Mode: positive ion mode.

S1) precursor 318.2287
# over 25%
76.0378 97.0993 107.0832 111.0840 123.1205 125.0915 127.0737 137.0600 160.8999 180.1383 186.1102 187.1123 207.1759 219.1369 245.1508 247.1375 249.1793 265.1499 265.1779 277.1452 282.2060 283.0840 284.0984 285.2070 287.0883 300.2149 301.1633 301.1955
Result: Tentative composition C16H32NO5+. A better scan would help confirm this. Some main peaks are unassigned, so the spectrum may be mixed. Retention 3.4 min.

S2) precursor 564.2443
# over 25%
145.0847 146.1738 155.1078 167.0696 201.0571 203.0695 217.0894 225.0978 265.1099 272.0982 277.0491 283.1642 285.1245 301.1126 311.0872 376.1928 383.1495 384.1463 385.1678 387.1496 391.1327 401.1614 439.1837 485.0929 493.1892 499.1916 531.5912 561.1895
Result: Tentative composition C28H38NO11+. Retention 2.7 min.
Peak assignments: 145.0847: C7H13O3+; 155.1078: C9H15O2+; 167.0696: C9H11O3+; 203.0695: C12H11O3+; 225.0978: C8H17O7+; 272.0982: C8H18NO9+; 277.0491: C17H9O4+; 285.1245: C21H17O+; 301.1126: C10H21O10+; 376.1928: C17H30NO8+; 383.1495: C22H23O6+; 385.1678: C15H29O11+; 493.1892: C28H29O8+; 499.1916: C27H31O9+

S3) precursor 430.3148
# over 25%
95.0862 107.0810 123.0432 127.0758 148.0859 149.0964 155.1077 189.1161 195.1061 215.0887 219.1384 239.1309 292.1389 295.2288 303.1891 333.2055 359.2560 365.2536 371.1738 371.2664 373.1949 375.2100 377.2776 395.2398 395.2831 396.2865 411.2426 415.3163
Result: By mass alone: 155.1077 C9H15O2+, 95.0862 C7H11+. Retention 4.7 min.

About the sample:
Organism: Homo sapiens
Instrument: maXis
Method: C18 positive ESI, maXis Q-TOF
Time: week 8
Clinical group: healthy
Material: skin swab, Face
Treatment: personal products resumed
Study: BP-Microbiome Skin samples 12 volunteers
